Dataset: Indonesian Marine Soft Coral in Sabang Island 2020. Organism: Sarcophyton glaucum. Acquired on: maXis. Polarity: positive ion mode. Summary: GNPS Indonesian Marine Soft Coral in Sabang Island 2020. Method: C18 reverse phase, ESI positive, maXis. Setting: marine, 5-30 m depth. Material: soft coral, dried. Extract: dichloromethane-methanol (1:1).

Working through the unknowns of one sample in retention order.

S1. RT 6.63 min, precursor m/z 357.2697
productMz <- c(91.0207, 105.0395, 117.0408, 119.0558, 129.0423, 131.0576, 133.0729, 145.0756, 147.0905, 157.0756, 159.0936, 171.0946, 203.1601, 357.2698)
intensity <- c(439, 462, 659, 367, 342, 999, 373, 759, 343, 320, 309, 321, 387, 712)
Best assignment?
Small ions: 157.0756 C10H9N2+, 145.0756 C9H9N2+. No formula scored well. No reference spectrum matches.

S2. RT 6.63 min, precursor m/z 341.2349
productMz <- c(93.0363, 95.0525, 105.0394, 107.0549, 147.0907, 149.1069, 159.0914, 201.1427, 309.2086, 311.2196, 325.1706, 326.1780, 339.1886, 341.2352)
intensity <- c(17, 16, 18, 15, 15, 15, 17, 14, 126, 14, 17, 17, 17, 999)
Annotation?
Mass differences fit CH4O to 309.2086. Small ions: 149.1069 C9H13N2+. No formula scored well. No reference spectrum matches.

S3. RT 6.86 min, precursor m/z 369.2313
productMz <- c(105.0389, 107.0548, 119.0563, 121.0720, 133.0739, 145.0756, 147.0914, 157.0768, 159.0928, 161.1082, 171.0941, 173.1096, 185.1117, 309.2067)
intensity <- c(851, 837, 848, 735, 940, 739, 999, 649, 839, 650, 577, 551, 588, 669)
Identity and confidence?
Small ions: 145.0756 C9H9N2+. No formula scored well. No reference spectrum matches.

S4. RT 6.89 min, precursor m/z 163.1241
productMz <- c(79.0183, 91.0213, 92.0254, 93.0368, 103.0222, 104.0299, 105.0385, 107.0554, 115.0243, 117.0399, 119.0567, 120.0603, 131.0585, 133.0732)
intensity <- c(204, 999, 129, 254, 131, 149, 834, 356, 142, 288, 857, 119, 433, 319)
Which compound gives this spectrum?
No formula scored well. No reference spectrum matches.

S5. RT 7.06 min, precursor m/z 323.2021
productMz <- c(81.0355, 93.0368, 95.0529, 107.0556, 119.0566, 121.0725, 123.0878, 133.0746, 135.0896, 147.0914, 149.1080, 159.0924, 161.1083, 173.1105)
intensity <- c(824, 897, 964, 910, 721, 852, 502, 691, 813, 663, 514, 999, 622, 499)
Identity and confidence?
No formula scored well. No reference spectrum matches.

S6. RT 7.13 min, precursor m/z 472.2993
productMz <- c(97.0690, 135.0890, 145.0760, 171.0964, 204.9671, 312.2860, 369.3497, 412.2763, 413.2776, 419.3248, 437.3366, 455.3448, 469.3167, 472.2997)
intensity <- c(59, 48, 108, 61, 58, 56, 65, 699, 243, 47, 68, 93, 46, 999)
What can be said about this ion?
Mass differences fit C2H4O2 to 412.2763. Small ions: 145.0760 C9H9N2+. No formula scored well. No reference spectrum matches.

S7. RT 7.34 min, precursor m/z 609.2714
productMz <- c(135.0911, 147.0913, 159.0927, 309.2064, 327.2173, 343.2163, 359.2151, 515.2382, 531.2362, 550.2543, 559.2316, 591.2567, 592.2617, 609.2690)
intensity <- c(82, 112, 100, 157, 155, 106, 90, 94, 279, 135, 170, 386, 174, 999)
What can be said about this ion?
No formula scored well. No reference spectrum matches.

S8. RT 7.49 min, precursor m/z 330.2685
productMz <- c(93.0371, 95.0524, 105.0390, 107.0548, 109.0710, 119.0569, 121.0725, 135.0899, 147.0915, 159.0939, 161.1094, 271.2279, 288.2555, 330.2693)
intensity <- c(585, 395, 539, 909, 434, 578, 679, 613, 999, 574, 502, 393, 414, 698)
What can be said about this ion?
No formula scored well. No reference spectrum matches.

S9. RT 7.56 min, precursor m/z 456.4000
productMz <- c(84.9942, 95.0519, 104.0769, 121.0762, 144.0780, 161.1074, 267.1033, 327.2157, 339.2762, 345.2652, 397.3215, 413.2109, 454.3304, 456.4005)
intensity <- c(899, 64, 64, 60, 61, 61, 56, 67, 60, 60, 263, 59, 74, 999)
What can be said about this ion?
No formula scored well. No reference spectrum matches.

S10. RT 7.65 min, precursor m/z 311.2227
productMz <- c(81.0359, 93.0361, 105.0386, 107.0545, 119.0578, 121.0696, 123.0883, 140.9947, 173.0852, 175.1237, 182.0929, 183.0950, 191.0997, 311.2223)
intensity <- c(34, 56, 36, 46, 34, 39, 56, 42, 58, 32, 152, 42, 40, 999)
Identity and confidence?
No formula scored well. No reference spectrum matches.

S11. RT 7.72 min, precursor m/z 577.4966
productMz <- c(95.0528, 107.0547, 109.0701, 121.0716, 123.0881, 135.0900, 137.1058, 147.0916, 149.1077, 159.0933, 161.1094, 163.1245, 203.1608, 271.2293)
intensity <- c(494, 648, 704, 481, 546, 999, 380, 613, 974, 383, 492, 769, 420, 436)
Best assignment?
Small ions: 149.1077 C9H13N2+. No formula scored well. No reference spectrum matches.

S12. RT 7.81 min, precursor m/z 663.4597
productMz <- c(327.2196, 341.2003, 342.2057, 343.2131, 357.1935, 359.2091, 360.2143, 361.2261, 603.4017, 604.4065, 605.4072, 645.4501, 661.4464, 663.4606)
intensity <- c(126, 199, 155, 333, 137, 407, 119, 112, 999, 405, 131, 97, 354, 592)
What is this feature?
Formula candidates: C37H63N2O8+ (score 0.84, explains 78%). Top candidate: [M+H]+ of C37H62N2O8. Assuming C37H63N2O8+: assigned ions: 603.4017 C34H55N2O7+, 361.2261 C24H29N2O+, 342.2057 C21H28NO3+, 341.2003 C24H25N2+. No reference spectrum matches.

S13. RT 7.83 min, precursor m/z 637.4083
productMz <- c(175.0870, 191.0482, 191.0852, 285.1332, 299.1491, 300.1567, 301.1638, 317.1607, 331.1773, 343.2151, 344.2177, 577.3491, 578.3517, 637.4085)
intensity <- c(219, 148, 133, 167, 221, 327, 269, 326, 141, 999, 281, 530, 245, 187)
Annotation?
No formula scored well. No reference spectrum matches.

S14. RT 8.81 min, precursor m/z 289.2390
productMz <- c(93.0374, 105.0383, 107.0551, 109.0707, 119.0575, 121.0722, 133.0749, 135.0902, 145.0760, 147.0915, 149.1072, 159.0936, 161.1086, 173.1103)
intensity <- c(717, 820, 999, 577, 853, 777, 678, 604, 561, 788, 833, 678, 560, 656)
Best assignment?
Small ions: 149.1072 C9H13N2+, 145.0760 C9H9N2+. No formula scored well. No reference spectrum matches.

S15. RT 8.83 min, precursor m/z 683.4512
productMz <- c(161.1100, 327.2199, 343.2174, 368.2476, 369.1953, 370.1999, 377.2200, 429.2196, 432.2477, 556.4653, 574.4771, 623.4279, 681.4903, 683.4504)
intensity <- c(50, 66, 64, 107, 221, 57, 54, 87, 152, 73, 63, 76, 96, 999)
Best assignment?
Mass differences fit C2H4O2 to 623.4279. No formula scored well. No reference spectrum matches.

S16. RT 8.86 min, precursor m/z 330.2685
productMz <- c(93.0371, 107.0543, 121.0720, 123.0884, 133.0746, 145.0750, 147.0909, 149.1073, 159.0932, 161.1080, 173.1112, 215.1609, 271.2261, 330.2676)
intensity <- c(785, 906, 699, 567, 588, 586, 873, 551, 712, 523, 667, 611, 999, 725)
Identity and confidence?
No formula scored well. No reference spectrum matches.

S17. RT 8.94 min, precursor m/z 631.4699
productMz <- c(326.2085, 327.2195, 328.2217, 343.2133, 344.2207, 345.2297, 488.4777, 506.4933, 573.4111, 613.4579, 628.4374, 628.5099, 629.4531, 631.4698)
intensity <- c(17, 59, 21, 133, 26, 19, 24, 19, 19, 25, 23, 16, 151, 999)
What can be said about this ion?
Mass differences fit H2O to 613.4579. No formula scored well. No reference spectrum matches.

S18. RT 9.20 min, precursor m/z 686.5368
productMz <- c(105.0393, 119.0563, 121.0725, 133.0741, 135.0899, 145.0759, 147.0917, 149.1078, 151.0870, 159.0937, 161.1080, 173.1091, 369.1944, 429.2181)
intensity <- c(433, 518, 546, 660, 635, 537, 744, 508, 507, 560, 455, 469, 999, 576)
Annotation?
Small ions: 151.0870 C8H11N2O+, 149.1078 C9H13N2+, 145.0759 C9H9N2+. No formula scored well. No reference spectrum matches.

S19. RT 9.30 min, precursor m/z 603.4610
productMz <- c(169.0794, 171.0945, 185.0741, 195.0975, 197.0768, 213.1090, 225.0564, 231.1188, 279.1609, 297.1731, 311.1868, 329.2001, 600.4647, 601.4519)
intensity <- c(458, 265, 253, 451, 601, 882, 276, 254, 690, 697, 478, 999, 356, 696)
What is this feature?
No formula scored well. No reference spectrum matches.

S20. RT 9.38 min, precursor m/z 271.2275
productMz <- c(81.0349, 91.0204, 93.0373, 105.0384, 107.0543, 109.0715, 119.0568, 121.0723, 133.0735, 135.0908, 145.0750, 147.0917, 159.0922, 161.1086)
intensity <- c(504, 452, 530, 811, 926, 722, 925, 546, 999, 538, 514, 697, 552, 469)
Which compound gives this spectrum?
No formula scored well. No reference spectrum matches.

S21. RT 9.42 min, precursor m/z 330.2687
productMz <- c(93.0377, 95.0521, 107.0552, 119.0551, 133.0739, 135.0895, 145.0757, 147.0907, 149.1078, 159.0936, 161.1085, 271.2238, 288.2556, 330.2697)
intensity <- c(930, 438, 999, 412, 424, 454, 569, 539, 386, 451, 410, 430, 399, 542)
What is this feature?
No formula scored well. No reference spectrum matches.

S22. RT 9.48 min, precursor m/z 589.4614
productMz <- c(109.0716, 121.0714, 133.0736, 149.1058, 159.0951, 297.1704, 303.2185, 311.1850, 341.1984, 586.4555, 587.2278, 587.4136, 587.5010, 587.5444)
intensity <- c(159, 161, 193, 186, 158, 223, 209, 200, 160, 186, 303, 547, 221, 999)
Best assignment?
No formula scored well. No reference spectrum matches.

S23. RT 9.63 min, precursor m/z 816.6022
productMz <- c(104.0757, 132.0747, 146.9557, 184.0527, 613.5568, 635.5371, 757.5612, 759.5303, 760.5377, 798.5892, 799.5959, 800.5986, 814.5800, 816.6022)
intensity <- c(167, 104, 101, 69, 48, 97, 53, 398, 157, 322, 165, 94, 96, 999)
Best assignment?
Mass differences fit H2O to 798.5892, C4H8 to 760.5377. No formula scored well. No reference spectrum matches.

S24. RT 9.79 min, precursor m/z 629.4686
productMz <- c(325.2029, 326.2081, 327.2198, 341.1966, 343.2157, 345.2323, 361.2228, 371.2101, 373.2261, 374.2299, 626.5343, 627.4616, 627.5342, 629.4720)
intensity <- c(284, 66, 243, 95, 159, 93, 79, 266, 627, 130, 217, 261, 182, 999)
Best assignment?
No formula scored well. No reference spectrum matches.

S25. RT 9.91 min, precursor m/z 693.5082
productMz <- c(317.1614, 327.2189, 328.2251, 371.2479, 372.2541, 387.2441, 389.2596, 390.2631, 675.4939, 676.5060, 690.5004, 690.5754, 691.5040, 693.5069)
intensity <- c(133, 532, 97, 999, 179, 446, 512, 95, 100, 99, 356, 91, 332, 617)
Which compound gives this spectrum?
No formula scored well. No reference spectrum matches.

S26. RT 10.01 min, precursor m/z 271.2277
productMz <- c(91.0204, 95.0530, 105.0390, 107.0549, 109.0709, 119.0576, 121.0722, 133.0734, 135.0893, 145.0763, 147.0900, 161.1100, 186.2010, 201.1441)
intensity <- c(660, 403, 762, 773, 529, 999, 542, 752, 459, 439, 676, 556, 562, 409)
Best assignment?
No formula scored well. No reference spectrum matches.

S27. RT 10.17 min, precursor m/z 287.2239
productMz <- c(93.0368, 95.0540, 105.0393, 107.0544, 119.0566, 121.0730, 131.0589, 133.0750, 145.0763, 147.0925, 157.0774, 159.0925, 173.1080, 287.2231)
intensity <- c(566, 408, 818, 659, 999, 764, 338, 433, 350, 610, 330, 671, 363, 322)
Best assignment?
Small ions: 145.0763 C9H9N2+. No formula scored well. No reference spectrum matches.

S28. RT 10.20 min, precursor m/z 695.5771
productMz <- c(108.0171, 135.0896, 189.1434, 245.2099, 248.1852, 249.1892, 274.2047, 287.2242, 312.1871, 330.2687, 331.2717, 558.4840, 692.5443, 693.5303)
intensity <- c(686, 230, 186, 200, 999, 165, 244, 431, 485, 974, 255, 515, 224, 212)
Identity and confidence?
No formula scored well. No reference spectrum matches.

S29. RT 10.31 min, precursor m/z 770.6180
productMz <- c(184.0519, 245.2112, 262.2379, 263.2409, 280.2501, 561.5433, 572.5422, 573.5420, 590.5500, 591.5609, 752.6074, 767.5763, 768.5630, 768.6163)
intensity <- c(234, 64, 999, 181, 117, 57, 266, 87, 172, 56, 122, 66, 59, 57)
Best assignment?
Tentatively the lipid HexCer 38:2;O3 (C44H83NO9, [M+H]+).
Peak assignments: 184.0519: C12H8O2+•; 245.2112: C14H29O3+; 262.2379: C14H32NO3+; 590.5500: C38H72NO3+
